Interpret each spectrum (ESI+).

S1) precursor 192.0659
58.066 (rel. int. 42)
59.050 (rel. int. 35)
107.960 (rel. int. 57)
135.044 (rel. int. 102) (C8H7O2+ (C2H3NO lost))
146.060 (rel. int. 1000) (C9H8NO+ (CH2O2 lost))
147.064 (rel. int. 127)
188.925 (rel. int. 23)
192.066 (rel. int. 66) (precursor)
Ion C10H10NO3+, likely [M+H]+ of C10H9NO3; structure open. Estimated probability 0.82. Retention time: 1.7 min.
Candidates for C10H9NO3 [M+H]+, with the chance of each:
  5-hydroxyindole-3-acetic acid, O=C(O)Cc1c[nH]c2ccc(O)cc12 49%
  none of these 51%

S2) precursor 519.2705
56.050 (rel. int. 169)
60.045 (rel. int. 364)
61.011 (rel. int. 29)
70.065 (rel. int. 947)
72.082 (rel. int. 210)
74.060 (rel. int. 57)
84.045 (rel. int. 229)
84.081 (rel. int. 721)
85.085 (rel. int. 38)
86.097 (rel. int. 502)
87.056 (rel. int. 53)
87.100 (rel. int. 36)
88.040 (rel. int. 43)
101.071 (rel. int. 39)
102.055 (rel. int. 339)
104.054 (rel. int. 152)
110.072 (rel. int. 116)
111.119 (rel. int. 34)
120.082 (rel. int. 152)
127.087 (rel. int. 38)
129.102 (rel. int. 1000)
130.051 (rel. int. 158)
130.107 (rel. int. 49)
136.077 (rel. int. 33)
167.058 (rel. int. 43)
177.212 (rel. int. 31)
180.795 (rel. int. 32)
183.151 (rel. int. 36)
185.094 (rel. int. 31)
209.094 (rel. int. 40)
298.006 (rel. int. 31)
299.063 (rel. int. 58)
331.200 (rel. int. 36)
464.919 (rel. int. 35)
Fragments with one fitting formula: 102.055 C4H8NO2+, 87.056 C3H7N2O+, 86.097 C5H12N+, 84.081 C5H10N+, 84.045 C4H6NO+, 74.060 C3H8NO+, 72.082 C4H10N+, 70.065 C4H8N+, 60.045 C2H6NO+, 56.050 C3H6N+. Often a marker: 86.097 (leucine or isoleucine immonium), 84.081 (lysine or pipecolate immonium), 84.045 (glutamate or glutamine fragment); isomers are possible. Retention time: 2.2 min.

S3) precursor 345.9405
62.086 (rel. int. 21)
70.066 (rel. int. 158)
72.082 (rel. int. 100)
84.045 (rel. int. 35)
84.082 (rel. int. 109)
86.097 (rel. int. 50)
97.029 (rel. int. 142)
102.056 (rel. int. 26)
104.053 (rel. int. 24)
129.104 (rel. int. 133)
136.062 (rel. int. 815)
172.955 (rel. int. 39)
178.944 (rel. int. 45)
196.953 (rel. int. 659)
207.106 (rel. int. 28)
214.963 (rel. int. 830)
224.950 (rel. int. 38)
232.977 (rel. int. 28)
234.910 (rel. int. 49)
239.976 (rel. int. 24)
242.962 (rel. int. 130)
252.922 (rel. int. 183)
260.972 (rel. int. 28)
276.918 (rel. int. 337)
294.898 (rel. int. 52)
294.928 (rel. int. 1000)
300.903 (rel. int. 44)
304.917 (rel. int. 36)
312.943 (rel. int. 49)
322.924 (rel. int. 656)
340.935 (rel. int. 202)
Likely inorganic or metal-containing ion. Estimated probability 0.80. Retention time: 1.6 min.

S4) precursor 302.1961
60.081 (rel. int. 150) (C3H10N+)
70.066 (rel. int. 53) (C4H8N+)
81.070 (rel. int. 453) (C6H9+)
84.045 (rel. int. 47) (C4H6NO+)
85.028 (rel. int. 281) (C4H5O2+)
86.097 (rel. int. 138) (C5H12N+)
99.080 (rel. int. 1000) (C6H11O+)
100.085 (rel. int. 77)
129.103 (rel. int. 24)
130.050 (rel. int. 110) (C5H8NO3+)
132.104 (rel. int. 26)
136.063 (rel. int. 23)
141.093 (rel. int. 50)
144.103 (rel. int. 41) (C7H14NO2+)
145.051 (rel. int. 22)
159.104 (rel. int. 62)
198.115 (rel. int. 25)
243.122 (rel. int. 122) (C12H19O5+ (C3H9N lost))
285.101 (rel. int. 27)
302.195 (rel. int. 916) (precursor)
Ion C15H28NO5+, likely [M+H]+ of C15H27NO5; structure open. Estimated probability 0.74. Retention time: 2.1 min.
Candidates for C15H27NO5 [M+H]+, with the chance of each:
  CC1CCCC(CC(=O)OC(CC(=O)[O-])C[N+](C)(C)C)O1 (in silico) 12%
  none of these 88%

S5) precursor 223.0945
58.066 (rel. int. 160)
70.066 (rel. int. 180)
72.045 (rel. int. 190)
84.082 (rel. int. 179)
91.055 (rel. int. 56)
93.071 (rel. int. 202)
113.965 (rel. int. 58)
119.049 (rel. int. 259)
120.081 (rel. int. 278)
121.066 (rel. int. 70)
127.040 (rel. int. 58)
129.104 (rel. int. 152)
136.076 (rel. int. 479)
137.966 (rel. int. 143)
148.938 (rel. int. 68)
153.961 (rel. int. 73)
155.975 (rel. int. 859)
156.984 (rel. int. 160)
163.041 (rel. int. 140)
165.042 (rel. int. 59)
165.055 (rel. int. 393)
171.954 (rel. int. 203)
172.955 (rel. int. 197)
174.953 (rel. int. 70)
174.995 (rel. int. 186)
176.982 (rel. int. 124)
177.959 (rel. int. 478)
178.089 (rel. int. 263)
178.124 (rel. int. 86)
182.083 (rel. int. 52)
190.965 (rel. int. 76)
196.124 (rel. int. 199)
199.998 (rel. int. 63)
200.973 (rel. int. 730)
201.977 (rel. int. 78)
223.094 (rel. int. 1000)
Fragments with one fitting formula: 120.081 C8H10N+, 93.071 C7H9+, 84.082 C5H10N+, 72.045 C3H6NO+, 70.066 C4H8N+, 58.066 C3H8N+. Often a marker: 120.081 (phenylalanine immonium), 84.082 (lysine or pipecolate immonium), 70.066 (proline immonium); isomers are possible. Retention time: 1.4 min.

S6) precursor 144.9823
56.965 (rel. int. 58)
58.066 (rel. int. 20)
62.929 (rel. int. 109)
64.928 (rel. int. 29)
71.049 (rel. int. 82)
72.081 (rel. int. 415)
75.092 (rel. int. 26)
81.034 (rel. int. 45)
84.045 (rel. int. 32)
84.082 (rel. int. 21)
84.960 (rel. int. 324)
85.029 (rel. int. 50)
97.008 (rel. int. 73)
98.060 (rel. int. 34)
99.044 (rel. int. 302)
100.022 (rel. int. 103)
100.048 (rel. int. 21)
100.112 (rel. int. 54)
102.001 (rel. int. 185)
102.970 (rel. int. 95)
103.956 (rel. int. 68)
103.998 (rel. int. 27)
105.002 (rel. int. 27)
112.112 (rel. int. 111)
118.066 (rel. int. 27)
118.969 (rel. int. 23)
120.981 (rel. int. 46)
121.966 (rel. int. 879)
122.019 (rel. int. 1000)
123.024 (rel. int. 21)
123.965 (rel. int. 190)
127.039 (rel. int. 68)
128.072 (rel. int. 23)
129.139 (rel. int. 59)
Likely inorganic or metal-containing ion. This scan alone may not settle the call. Estimated probability 0.78. Retention time: 1.5 min.

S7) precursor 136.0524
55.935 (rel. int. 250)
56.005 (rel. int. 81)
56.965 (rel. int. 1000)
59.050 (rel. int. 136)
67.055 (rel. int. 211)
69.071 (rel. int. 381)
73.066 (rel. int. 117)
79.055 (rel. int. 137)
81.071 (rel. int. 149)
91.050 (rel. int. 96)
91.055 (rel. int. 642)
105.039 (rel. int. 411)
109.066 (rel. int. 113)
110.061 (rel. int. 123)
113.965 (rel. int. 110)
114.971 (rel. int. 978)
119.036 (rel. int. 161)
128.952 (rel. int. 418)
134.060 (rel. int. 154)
Fragments with one fitting formula: 91.055 C7H7+, 79.055 C6H7+, 73.066 C4H9O+, 69.071 C5H9+, 67.055 C5H7+, 59.050 C3H7O+. Often a marker: 91.055 (benzyl or tropylium); isomers are possible. Retention time: 1.8 min.

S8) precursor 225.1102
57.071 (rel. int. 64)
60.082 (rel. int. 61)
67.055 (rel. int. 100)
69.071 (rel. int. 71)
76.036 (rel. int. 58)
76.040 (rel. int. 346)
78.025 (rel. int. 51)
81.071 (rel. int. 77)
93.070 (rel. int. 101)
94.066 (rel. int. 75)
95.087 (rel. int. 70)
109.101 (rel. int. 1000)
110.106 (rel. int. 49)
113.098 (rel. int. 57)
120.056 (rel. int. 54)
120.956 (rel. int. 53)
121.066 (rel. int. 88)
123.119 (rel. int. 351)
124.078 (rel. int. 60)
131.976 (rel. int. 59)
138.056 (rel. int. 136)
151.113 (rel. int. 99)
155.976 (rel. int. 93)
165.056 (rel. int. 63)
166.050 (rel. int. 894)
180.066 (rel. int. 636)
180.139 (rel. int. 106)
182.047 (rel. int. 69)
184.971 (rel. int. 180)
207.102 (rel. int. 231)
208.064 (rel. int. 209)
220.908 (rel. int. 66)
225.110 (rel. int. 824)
Tentative composition C10H18NaO4+. The call may need more than this one scan. Some main peaks are unassigned, so the spectrum may be mixed. Retention time: 2.2 min.

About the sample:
Sample origin: Mus musculus
MS platform: Q-Exactive
Study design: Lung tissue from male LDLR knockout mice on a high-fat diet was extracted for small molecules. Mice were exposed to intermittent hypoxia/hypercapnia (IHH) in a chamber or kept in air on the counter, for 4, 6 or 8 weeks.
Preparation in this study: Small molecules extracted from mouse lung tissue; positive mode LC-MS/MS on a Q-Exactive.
Setting: On counter
Medium: high-fat diet
Time: 8 weeks
Material: lung tissue
Treatment: air control
Method: positive mode LC-MS/MS, Q-Exactive
Latitude and longitude as deposited: 32.84 N, 117.26 W
Genotype: LDLR knockout
Project: Mouse Lung Tissue Extract
